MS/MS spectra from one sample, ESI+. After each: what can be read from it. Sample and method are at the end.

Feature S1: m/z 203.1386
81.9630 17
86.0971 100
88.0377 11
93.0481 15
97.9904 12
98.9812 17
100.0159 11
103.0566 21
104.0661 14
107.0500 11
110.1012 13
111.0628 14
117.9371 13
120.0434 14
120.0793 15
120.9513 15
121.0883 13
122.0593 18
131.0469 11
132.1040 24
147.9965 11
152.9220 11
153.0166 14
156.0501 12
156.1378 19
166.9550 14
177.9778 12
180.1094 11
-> Ion formula probably C9H19N2O3+. Much of the strong signal is not assigned to this ion. Retention 0.6 min.

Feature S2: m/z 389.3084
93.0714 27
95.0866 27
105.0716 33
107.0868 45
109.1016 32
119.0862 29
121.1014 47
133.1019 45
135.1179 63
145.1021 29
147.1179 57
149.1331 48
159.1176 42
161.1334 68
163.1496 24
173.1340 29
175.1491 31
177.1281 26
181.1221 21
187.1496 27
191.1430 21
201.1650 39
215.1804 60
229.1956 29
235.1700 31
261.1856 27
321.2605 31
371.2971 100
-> Ion formula C25H41O3+; adduct and structure open. Class: Steroids and steroid derivatives. A better scan would help confirm this. Retention 7.0 min.
Peak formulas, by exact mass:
- 95.0866 = C7H11+
- 107.0868 = C8H11+
- 109.1016 = C8H13+
- 119.0862 = C9H11+
- 121.1014 = C9H13+
- 133.1019 = C10H13+
- 135.1179 = C10H15+
- 145.1021 = C11H13+
- 147.1179 = C11H15+
- 149.1331 = C11H17+
- 159.1176 = C12H15+
- 161.1334 = C12H17+
- 175.1491 = C13H19+
- 177.1281 = C12H17O+
- 181.1221 = C11H17O2+
- 187.1496 = C14H19+
- 191.1430 = C13H19O+ (C12H22O2 lost)
- 201.1650 = C15H21+ (C10H20O3 lost)
- 215.1804 = C16H23+ (C9H18O3 lost)
- 229.1956 = C17H25+ (C8H16O3 lost)
- 235.1700 = C15H23O2+ (C10H18O lost)
- 261.1856 = C17H25O2+ (C8H16O lost)
- 371.2971 = C25H39O2+ (H2O lost)

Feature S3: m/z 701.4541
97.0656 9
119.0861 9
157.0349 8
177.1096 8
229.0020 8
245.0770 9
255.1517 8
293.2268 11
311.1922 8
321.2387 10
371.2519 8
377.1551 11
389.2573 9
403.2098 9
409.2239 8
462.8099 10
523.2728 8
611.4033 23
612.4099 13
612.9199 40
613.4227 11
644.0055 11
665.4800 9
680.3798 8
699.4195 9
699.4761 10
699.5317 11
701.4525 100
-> Losses from the precursor: HCl to 665.4800. Small ions: 119.0861 C9H11+, 97.0656 C6H9O+. No confident formula. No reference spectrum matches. Retention 7.4 min.

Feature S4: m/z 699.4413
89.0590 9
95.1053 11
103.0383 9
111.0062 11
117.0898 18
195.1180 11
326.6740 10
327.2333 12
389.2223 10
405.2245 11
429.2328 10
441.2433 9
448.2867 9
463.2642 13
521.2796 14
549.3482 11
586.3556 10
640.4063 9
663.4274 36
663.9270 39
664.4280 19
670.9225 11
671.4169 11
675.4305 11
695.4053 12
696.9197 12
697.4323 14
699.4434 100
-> Small ions: 103.0383 C4H7O3+, 89.0590 C4H9O2+. No confident formula. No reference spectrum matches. Retention 8.2 min.

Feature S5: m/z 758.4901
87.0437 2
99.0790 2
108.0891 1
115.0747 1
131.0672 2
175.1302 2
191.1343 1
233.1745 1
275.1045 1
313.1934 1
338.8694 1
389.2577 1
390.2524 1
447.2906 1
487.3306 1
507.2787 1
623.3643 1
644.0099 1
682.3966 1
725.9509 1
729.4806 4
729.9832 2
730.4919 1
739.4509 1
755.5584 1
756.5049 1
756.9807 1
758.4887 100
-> Losses from the precursor: CO to 730.4919. Small ions: 87.0437 C4H7O2+. No confident formula. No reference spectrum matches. Retention 8.3 min.

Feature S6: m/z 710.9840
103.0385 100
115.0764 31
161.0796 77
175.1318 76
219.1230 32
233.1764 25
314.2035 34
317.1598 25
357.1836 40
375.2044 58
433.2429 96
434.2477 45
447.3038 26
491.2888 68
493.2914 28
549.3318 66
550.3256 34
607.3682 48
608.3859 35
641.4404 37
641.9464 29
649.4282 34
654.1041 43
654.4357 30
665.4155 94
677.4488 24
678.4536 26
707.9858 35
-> Small ions: 115.0764 C6H11O2+, 103.0385 C4H7O3+. No confident formula. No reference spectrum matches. Retention 8.5 min.

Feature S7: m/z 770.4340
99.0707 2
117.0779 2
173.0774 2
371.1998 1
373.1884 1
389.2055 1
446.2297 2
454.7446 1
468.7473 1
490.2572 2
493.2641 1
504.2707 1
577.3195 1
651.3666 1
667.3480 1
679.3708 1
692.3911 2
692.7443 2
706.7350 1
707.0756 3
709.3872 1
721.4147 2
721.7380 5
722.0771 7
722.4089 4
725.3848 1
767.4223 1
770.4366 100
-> Losses from the precursor: C6H6 to 692.3911, C3H9NO2 to 679.3708. No confident formula. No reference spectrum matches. Retention 10.3 min.

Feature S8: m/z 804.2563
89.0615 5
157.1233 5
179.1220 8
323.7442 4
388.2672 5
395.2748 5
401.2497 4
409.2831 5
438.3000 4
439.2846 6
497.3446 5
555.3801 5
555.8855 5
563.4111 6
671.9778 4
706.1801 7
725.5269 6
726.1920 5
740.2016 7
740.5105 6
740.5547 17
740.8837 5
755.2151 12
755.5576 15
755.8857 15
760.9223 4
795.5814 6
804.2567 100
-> Ion formula probably C34H46NO21+. Retention 11.4 min.

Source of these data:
Organism or sample type: Mus musculus
Mass spectrometer: maXis
Run details: time: day after treatment: d17; treatment stage: Post-treatment; method: C18 reverse phase, positive ESI LC-MS/MS; treatment: drinking water only (control); material: feces
MassIVE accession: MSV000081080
